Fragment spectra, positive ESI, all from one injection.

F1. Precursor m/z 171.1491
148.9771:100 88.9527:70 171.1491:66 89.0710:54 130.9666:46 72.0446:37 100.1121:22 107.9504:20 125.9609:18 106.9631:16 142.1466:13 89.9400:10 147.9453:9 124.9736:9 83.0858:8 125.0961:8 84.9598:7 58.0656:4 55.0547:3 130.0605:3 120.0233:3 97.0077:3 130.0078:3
C9H19N2O+; most likely C9H18N2O as [M+H]+. No structure assigned. Some main peaks are unassigned, so the spectrum may be mixed. RT = 2.1 min

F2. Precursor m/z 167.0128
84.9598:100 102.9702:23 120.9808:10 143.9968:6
Reads as calcium adduct ion (CaC5H7N2O2+). Estimated probability 0.89. RT = 2.3 min

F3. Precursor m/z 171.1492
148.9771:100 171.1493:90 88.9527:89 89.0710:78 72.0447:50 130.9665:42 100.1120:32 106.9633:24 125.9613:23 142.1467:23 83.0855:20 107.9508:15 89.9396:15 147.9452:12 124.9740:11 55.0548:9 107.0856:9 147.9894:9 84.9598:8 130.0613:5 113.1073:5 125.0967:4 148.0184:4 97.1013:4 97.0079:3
C9H19N2O+; most likely C9H18N2O as [M+H]+. No structure assigned. Some main peaks are unassigned, so the spectrum may be mixed. RT = 2.4 min

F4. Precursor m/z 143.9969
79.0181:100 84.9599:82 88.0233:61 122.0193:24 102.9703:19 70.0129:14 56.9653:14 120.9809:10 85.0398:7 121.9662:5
Low-mass fragments fit 79.0181 C5H3O+. RT = 2.4 min

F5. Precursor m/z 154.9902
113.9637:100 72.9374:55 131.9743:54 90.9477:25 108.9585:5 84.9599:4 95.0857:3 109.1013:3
Reads as inorganic or metal-containing ion. Estimated probability 0.80. RT = 2.3 min

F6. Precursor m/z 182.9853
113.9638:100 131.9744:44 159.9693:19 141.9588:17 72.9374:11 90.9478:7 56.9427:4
Reads as inorganic or metal-containing ion. Estimated probability 0.80. RT = 2.4 min

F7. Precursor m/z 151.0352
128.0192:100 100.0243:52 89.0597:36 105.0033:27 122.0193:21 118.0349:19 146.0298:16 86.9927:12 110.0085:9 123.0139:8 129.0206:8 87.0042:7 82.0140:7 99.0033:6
Reads as magnesium adduct ion (MgC5H7N2O2+). Estimated probability 0.79. RT = 2.1 min

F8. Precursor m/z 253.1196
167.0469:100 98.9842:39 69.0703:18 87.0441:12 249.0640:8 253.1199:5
Best ion formula, uncertain: C10H22O5P+. Estimated probability 0.71. RT = 2.6 min.
Possible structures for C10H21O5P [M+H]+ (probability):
- CC(C)(CO)COP1(=O)OCC(C)(C)CO1 (in silico): 0.14
- CCC(OP1(=O)OCC(C)(C)CO1)C(C)O: 0.07
- something else: 0.79
Fragment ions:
- 69.0703 C5H9+
- 87.0441 C4H7O2+
- 98.9842 H4O4P+
- 167.0469 C5H12O4P+ loss of C5H10O
- 253.1199 C10H22O5P+ precursor

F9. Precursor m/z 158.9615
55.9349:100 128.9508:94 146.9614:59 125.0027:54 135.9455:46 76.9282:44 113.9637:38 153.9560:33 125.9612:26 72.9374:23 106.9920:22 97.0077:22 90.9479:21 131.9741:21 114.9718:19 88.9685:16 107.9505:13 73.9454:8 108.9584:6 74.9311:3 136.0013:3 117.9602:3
Reads as inorganic or metal-containing ion. Estimated probability 0.80. RT = 2.4 min

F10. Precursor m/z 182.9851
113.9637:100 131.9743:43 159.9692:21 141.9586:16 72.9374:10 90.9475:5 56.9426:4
Reads as inorganic or metal-containing ion. Estimated probability 0.80. RT = 2.2 min

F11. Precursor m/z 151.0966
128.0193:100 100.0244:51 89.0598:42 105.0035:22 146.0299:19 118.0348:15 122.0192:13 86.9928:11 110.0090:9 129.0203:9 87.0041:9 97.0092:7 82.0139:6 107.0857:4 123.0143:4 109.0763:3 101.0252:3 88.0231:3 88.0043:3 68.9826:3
The ion is C6H15O4+. Some main peaks are unassigned, so the spectrum may be mixed. RT = 2.4 min

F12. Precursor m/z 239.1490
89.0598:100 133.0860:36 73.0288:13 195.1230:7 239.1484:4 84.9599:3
[M+H]+ of C10H22O6, probably pentaethylene glycol, OCCOCCOCCOCCOCCO. Likely class: Organooxygen compounds. Estimated probability 0.87. RT = 2.4 min.
Possible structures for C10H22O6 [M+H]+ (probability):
- pentaethylene glycol, OCCOCCOCCOCCOCCO: 0.87
- something else: 0.13
Fragment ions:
- 73.0288 C3H5O2+
- 89.0598 C4H9O2+
- 133.0860 C6H13O3+
- 195.1230 C8H19O5+ loss of C2H4O
- 239.1484 C10H23O6+ precursor

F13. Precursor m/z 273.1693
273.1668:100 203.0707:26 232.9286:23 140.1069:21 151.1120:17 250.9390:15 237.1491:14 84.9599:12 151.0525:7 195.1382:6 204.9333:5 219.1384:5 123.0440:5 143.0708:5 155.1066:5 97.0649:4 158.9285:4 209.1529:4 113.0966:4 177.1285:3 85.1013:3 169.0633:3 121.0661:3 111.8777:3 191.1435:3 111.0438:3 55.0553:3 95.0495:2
Precursor loses 2 H2O to 237.1491, 3 H2O to 219.1384, CH2O2 + H2O to 209.1529. Low-mass fragments fit 151.1120 C10H15O+, 143.0708 C7H11O3+, 113.0966 C7H13O+, 97.0649 C6H9O+, 95.0495 C6H7O+, 85.1013 C6H13+. RT = 2.5 min

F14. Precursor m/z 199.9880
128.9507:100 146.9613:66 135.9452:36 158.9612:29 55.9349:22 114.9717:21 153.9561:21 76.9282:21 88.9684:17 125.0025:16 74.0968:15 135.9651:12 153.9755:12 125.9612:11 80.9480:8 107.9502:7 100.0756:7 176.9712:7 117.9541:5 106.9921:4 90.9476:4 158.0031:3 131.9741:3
Reads as inorganic or metal-containing ion. Estimated probability 0.80. RT = 2.5 min

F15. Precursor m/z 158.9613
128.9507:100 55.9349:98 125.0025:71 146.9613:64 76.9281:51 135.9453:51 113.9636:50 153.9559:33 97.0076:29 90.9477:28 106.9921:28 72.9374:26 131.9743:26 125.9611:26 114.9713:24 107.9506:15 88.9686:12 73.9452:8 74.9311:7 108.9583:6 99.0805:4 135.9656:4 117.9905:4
Reads as inorganic or metal-containing ion. Estimated probability 0.80. RT = 2.2 min

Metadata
Source given for the study: environmental samples
Acquired on: Q Exactive
Preparation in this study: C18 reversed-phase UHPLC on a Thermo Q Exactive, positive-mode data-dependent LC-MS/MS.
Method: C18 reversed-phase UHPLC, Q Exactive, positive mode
Project: EMP 500 Metabolomics
Tags: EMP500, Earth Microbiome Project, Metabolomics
